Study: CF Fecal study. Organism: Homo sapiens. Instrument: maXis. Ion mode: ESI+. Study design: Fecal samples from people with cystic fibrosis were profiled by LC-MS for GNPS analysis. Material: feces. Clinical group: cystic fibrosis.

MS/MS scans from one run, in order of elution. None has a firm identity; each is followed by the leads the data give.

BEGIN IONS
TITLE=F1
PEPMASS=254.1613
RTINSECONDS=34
125.070 18 C6H9N2O+ loss of C5H11N3O
129.099 5
148.110 8
166.135 5
167.117 27 C9H15N2O+ loss of C2H5N3O
175.124 6
194.124 6
195.112 98 C10H15N2O2+ loss of CH5N3
196.119 8 C8H14N5O+ loss of C3H6O
237.132 15
254.161 100 C11H20N5O2+ (precursor)
END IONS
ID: Tentatively Verpacamide A, NC(N)=NCCCC1NC(=O)C2CCCN2C1=O or a related isomer (C11H19N5O2, [M+H]+). (p = 0.58).
Ranked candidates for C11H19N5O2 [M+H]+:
  58% Verpacamide A, NC(N)=NCCCC1NC(=O)C2CCCN2C1=O
  42% something else

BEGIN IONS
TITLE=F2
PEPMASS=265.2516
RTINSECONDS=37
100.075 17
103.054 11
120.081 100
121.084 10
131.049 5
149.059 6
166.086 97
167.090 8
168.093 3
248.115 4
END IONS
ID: Formula: undetermined. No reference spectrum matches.

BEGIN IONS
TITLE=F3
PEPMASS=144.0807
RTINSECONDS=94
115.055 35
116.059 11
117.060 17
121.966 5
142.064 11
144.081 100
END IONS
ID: Composition C10H10N+; not identified further.

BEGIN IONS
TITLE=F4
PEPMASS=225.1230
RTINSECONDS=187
108.047 10
117.072 8
118.063 8
120.079 6
122.023 53 C6H4NO2+ loss of C5H13NO
123.025 12
134.097 25 C9H12N+ loss of C2H5NO3
135.102 9
136.112 55 C9H14N+ loss of C2H3NO3
137.114 18
140.036 10
146.058 9
152.034 26 C7H6NO3+ loss of C4H11N
153.138 29 C9H17N2+ loss of C2O3
154.143 7
162.090 21
164.106 10 C10H14NO+ loss of CH3NO2
172.080 6
180.103 8 C10H14NO2+ loss of CH3NO
181.134 41 C10H17N2O+ loss of CO2
189.104 6 C11H13N2O+ loss of 2 H2O
225.123 100 C11H17N2O3+ (precursor)
END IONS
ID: Likely formula C11H16N2O3 ([M+H]+, ion C11H17N2O3+). (p = 0.87).
Ranked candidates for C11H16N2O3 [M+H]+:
  12% NCCCCCn1c(C=O)ccc1C(=O)O (in silico)
  88% something else

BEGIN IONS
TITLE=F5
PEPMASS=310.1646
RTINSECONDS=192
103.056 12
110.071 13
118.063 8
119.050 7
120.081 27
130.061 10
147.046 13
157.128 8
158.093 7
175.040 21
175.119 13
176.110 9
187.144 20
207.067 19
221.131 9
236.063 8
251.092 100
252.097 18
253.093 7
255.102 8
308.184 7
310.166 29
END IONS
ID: Composition C16H24NO5+; not identified further.

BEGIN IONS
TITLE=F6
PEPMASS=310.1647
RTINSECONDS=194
119.047 11
133.104 4
147.044 7 C9H7O2+ loss of C7H17NO3
167.119 4
169.133 3
175.039 10
175.121 4
176.047 4
177.053 5
203.097 3
207.064 12 C11H11O4+ loss of C5H13NO
236.065 6
239.146 3
245.229 3
251.091 100 C13H15O5+ loss of C3H9N
252.095 14
310.166 22 C16H24NO5+ (precursor)
END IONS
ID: Composition C16H24NO5+; not identified further. Likely class: Cinnamic acids and derivatives. This scan alone may not settle the call. (p = 0.96)

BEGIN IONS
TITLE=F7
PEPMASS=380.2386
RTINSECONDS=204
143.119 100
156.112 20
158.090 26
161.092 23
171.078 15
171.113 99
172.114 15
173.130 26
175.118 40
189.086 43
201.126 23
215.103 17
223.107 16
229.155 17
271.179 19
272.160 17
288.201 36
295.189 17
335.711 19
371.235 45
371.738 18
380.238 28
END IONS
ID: Low-mass fragments fit 143.119 C7H15N2O+. Formula: undetermined. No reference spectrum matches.

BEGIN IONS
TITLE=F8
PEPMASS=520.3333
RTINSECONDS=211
133.086 17 C6H13O3+ (*CCOCCOCCO)
159.089 3
175.096 3
177.114 20 C11H15NO+•
221.137 11 C10H21O5+ (*CCOCCOCCOCCOCCO)
247.124 3
265.161 7
271.080 13 C12H15O7+
309.193 4
327.197 3
349.079 4
353.215 6
415.251 5 C18H39O10+ (*OCCOCCOCCOCCOCCOCCOCCOCCOCCO)
459.279 8 C20H43O11+ (*OCCOCCOCCOCCOCCOCCOCCOCCOCCOCCO)
460.282 3
500.280 4
503.306 100 C22H47O12+ loss of NH3
504.310 22
504.391 3
505.307 5
518.319 3
520.332 59 C22H50NO12+ (precursor)
END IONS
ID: [M+NH4]+ of C22H46O12, probably undecaethylene glycol, OCCOCCOCCOCCOCCOCCOCCOCCOCCOCCOCCO. (p = 0.82).
Ranked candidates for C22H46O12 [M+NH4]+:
  82% undecaethylene glycol, OCCOCCOCCOCCOCCOCCOCCOCCOCCOCCOCCO
  18% something else

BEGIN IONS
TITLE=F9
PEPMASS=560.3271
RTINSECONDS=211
99.044 5 C5H7O2+
133.086 18 C6H13O3+
155.074 8
173.080 8 C8H13O4+
185.088 9
187.147 5 C14H19+
197.125 5
200.143 6 C14H18N+
252.054 5
261.133 7 C12H21O6+
300.153 18 C22H20O+•
305.160 5 C14H25O7+
367.190 6
376.149 5
411.220 7 C18H35O10+ loss of C6H15NO3
448.217 5
499.266 7
543.299 100 C24H47O13+ loss of NH3
544.307 28
545.309 10
558.260 5
560.327 67 C24H50NO13+ (precursor)
END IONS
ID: Best ion formula, uncertain: C24H50NO13+. (p = 0.66).
Ranked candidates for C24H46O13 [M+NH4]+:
  9% OCCOCCOCCOCCOCCOC1COC2C(OCCOCCOCCOCCO)COC12 (in silico)
  4% OCCOCCOCCOCCOCCOC=COC=COCCOCCOCCOCCOCCO (in silico)
  3% O=C(O)CCCCC(=O)OCCOCCOCCOCCOCCOCCOCCOCCOCCO
  84% something else

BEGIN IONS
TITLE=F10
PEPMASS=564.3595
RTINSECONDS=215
133.086 35 C6H13O3+ (*CCOCCOCCO)
134.091 3
175.109 6
177.111 19
219.131 3
221.141 12 C13H19NO2+•
228.137 4 C15H18NO+
229.152 5
265.164 12 C12H25O6+ (*CCOCCOCCOCCOCCOCCO)
309.186 6 C21H25O2+
310.197 3
327.202 4 C14H31O8+ (*OCCOCCOCCOCCOCCOCCOCCO)
353.219 5
371.222 4
441.265 4
459.279 9 C20H43O11+ (*OCCOCCOCCOCCOCCOCCOCCOCCOCCOCCO)
503.305 5 C22H47O12+ (*OCCOCCOCCOCCOCCOCCOCCOCCOCCOCCOCCO)
547.332 100 C24H51O13+ loss of NH3
548.337 33
549.336 5
561.231 3
564.360 89 C24H54NO13+ (precursor)
END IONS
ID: [M+NH4]+ of C24H50O13, probably dodecaethylene glycol, OCCOCCOCCOCCOCCOCCOCCOCCOCCOCCOCCOCCO. (p = 0.79).
Ranked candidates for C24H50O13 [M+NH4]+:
  79% dodecaethylene glycol, OCCOCCOCCOCCOCCOCCOCCOCCOCCOCCOCCOCCO
  21% something else

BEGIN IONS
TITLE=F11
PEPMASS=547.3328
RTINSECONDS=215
131.074 9
133.085 80 C6H13O3+ (*CCOCCOCCO)
143.118 8
156.076 8
159.087 8
175.100 9
177.112 99 C8H17O4+ (*CCOCCOCCOCCO)
211.108 9
221.138 30 C10H21O5+ (*CCOCCOCCOCCOCCO)
222.137 8
265.163 19 C12H25O6+ (*CCOCCOCCOCCOCCOCCO)
283.174 13 C12H27O7+ (*OCCOCCOCCOCCOCCOCCO)
309.186 12
345.143 10
353.214 12 C16H33O8+ (*CCOCCOCCOCCOCCOCCOCCOCCO)
370.073 10
371.226 8 C16H35O9+ (*OCCOCCOCCOCCOCCOCCOCCOCCO)
415.249 10
459.282 8 C20H43O11+ (*OCCOCCOCCOCCOCCOCCOCCOCCOCCOCCO)
503.299 14
536.278 9
547.333 100 C24H51O13+ (precursor)
END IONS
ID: [M+H]+ of C24H50O13, probably dodecaethylene glycol, OCCOCCOCCOCCOCCOCCOCCOCCOCCOCCOCCOCCO. (p = 0.78).
Ranked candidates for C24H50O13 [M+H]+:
  78% dodecaethylene glycol, OCCOCCOCCOCCOCCOCCOCCOCCOCCOCCOCCOCCO
  12% OCCOCCOCCOCCOCCOCCCCOCCOCCOCCOCCOCCOO
  10% something else

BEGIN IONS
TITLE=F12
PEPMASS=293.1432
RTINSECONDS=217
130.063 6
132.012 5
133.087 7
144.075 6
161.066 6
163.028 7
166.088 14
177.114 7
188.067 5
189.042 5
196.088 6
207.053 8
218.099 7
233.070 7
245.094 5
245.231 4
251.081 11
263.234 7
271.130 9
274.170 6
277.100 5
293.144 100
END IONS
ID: Low-mass fragments fit 133.087 C6H13O3+. Formula: undetermined. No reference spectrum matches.

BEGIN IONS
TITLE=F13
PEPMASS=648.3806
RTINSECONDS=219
99.042 8
111.045 6 C6H7O2+
133.086 11 C6H13O3+
137.078 4
147.111 7
155.075 6
166.059 7
177.111 12 C8H17O4+
185.090 8
195.119 5
242.116 7 C15H16NO2+
265.165 11 C12H25O6+
271.136 6
305.152 7 C21H21O2+
327.204 7
335.254 7
587.320 5
631.350 81 C28H55O15+ loss of NH3
632.358 27
633.361 7
646.339 8
648.378 100 C28H58NO15+ (precursor)
END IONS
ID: Likely formula C28H54O15 ([M+NH4]+, ion C28H58NO15+). This scan alone may not settle the call. (p = 0.87).
Ranked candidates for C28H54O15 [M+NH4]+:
  7% OCCOCCOCCOCCOCCOCCOC1COC2C(OCCOCCOCCOCCOCCO)COC12 (in silico)
  4% O=C(O)CCCCC(=O)OCCOCCOCCOCCOCCOCCOCCOCCOCCOCCOCCO
  89% something else

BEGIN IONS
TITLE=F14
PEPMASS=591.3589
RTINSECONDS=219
131.069 10 C6H11O3+
133.086 63 C6H13O3+
136.076 7
162.090 7
175.095 14
177.112 100 C8H17O4+
221.138 18 C10H21O5+
222.138 6
239.148 6 C10H23O6+
265.164 20 C12H25O6+
266.166 9
309.193 8
327.202 6 C14H31O8+
353.216 12 C16H33O8+
397.242 18 C18H37O9+ loss of C8H18O5
415.253 10 C18H39O10+ loss of C8H16O4
441.272 6 C20H41O10+ loss of C6H14O4
485.302 7
503.305 6 C22H47O12+ loss of C4H8O2
547.331 10 C24H51O13+ loss of C2H4O
573.334 7
591.359 100 C26H55O14+ (precursor)
END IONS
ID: Best ion formula, uncertain: C26H55O14+. This scan alone may not settle the call. (p = 0.78)

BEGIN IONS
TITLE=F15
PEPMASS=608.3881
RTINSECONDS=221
133.086 19 C6H13O3+ (*CCOCCOCCO)
177.112 12 C8H17O4+ (*CCOCCOCCOCCO)
221.138 4 C10H21O5+ (*CCOCCOCCOCCOCCO)
265.164 3 C12H25O6+ (*CCOCCOCCOCCOCCOCCO)
309.189 3 C14H29O7+ (*CCOCCOCCOCCOCCOCCOCCO)
353.216 2
591.359 70 C26H55O14+ loss of NH3
592.362 20
593.365 4
608.387 100 C26H58NO14+ (precursor)
END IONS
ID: [M+NH4]+ of C26H54O14, probably HO-PEG13-OH, OCCOCCOCCOCCOCCOCCOCCOCCOCCOCCOCCOCCOCCO. (p = 0.75).
Ranked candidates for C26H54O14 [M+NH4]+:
  75% HO-PEG13-OH, OCCOCCOCCOCCOCCOCCOCCOCCOCCOCCOCCOCCOCCO
  25% something else

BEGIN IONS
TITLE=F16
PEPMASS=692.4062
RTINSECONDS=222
111.044 6 C6H7O2+
120.080 3
125.062 3
133.086 13 C6H13O3+
137.058 3
155.070 10 C8H11O3+
195.121 5 C8H19O5+
199.098 4
243.119 4
261.130 5
265.166 4 C12H25O6+
349.184 6 C16H29O8+
386.086 3
393.209 5
423.691 3
481.261 5
569.318 4
587.320 3
675.379 68 C30H59O16+ loss of NH3
676.383 22
677.393 5
692.404 100 C30H62NO16+ (precursor)
END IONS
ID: Likely formula C30H58O16 ([M+NH4]+, ion C30H62NO16+). (p = 0.84).
Ranked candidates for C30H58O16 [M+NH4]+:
  8% OCCOCCOCCOCCOCCOCCOC1COC2C(OCCOCCOCCOCCOCCOCCO)COC12 (in silico)
  4% O=C(O)CCCCC(=O)OCCOCCOCCOCCOCCOCCOCCOCCOCCOCCOCCOCCO
  3% O=C(CCCCC(=O)OCCOCCOCCOCCOCCOCCO)OCCOCCOCCOCCOCCOCCO (in silico)
  85% something else

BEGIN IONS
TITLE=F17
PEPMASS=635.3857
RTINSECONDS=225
103.038 5 C4H7O3+
133.086 46 C6H13O3+ (*CCOCCOCCO)
134.089 7
175.096 8 C8H15O4+
177.113 67 C8H17O4+ (*CCOCCOCCOCCO)
178.115 9
219.120 7
221.139 25 C10H21O5+ (*CCOCCOCCOCCOCCO)
222.136 4
223.149 4 C17H19+
265.165 15 C12H25O6+ (*CCOCCOCCOCCOCCOCCO)
309.190 13 C14H29O7+ (*CCOCCOCCOCCOCCOCCOCCO)
310.193 5
327.200 6 C14H31O8+ (*OCCOCCOCCOCCOCCOCCOCCO)
353.219 9 C16H33O8+ (*CCOCCOCCOCCOCCOCCOCCOCCO)
397.243 5 C18H37O9+ (*CCOCCOCCOCCOCCOCCOCCOCCOCCO)
415.249 5
441.273 6
460.276 4
547.331 7 C24H51O13+ (*OCCOCCOCCOCCOCCOCCOCCOCCOCCOCCOCCOCCO)
591.359 7 C26H55O14+ loss of C2H4O
635.386 100 C28H59O15+ (precursor)
END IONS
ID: [M+H]+ of C28H58O15, probably HO-PEG14-OH, OCCOCCOCCOCCOCCOCCOCCOCCOCCOCCOCCOCCOCCOCCO. (p = 0.85).
Ranked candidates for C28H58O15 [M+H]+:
  85% HO-PEG14-OH, OCCOCCOCCOCCOCCOCCOCCOCCOCCOCCOCCOCCOCCOCCO
  15% something else

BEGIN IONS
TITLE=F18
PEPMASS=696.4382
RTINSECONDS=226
117.092 1 C6H13O2+
133.086 12 C6H13O3+
134.088 2
177.112 6 C8H17O4+
178.113 1
221.138 2 C10H21O5+
265.163 2 C12H25O6+
309.189 1
353.217 1
441.267 1
485.290 1
635.383 2 C28H59O15+ loss of C2H7NO
679.413 35 C30H63O16+ loss of NH3
680.414 8
681.418 2
696.438 100 C30H66NO16+ (precursor)
END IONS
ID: Tentatively HO-PEG15-OH, OCCOCCOCCOCCOCCOCCOCCOCCOCCOCCOCCOCCOCCOCCOCCO (C30H62O16, [M+NH4]+). Likely class: Organooxygen compounds. (p = 0.60).
Ranked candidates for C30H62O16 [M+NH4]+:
  60% HO-PEG15-OH, OCCOCCOCCOCCOCCOCCOCCOCCOCCOCCOCCOCCOCCOCCOCCO
  3% CCOC(O)COCCOCCOCCOCCOCCOCCOCCOCCOCCOCCOCCOCCOCCO
  37% something else

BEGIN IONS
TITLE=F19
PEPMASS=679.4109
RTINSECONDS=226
131.071 8 C6H11O3+
133.086 53 C6H13O3+
134.089 5
136.081 6
175.099 8
177.112 43 C8H17O4+
178.116 8
219.123 5 C10H19O5+
221.139 13 C10H21O5+
265.163 8 C12H25O6+
301.122 5 C21H17O2+
309.192 17 C14H29O7+
353.216 11 C16H33O8+
354.217 7 C23H30O3+•
397.244 9 C18H37O9+
441.269 9 C20H41O10+
459.278 6 C20H43O11+
485.300 7
486.299 7
635.386 9 C28H59O15+ loss of C2H4O
636.396 6
679.412 100 C30H63O16+ (precursor)
END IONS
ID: Tentatively HO-PEG15-OH, OCCOCCOCCOCCOCCOCCOCCOCCOCCOCCOCCOCCOCCOCCOCCO (C30H62O16, [M+H]+). (p = 0.56).
Ranked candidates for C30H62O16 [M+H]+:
  56% HO-PEG15-OH, OCCOCCOCCOCCOCCOCCOCCOCCOCCOCCOCCOCCOCCOCCOCCO
  44% something else

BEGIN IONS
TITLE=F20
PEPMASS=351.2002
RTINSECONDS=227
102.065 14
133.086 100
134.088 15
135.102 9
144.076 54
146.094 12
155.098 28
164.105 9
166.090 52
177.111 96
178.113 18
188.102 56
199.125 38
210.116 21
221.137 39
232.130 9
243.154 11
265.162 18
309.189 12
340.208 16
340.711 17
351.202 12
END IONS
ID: Losses from the precursor: C2H2O to 309.189. Low-mass fragments fit 144.076 C5H10N3O2+, 135.102 C6H15O3+, 102.065 C3H8N3O+. Formula: undetermined. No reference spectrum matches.

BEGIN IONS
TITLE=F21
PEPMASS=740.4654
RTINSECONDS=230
89.062 1
117.091 2 C6H13O2+
131.070 2 C6H11O3+
133.086 22 C6H13O3+
134.088 1
175.100 2
177.054 1
177.112 6 C8H17O4+
221.137 1 C10H21O5+
265.160 1 C19H21O+
267.178 1 C12H27O6+
303.166 1
309.191 2 C14H29O7+
397.241 1 C18H37O9+
529.325 1
679.416 1
719.418 1
723.438 22 C32H67O17+ loss of NH3
723.517 2
724.439 9
725.436 3
740.465 100 C32H70NO17+ (precursor)
END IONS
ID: Tentatively HO-PEG16-OH, OCCOCCOCCOCCOCCOCCOCCOCCOCCOCCOCCOCCOCCOCCOCCOCCO (C32H66O17, [M+NH4]+). (p = 0.53).
Ranked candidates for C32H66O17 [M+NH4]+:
  53% HO-PEG16-OH, OCCOCCOCCOCCOCCOCCOCCOCCOCCOCCOCCOCCOCCOCCOCCOCCO
  47% something else

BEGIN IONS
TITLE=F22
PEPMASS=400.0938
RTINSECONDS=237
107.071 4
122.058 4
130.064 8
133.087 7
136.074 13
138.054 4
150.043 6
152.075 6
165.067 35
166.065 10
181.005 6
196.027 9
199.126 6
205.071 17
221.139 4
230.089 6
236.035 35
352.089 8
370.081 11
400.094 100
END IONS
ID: Losses from the precursor: CH2O to 370.081, CH4S to 352.089. Low-mass fragments fit 107.071 C4H11O3+. Ranked ion formulas (unconfirmed): C17H19N3NaO5S+ (96% of fragment height). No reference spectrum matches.
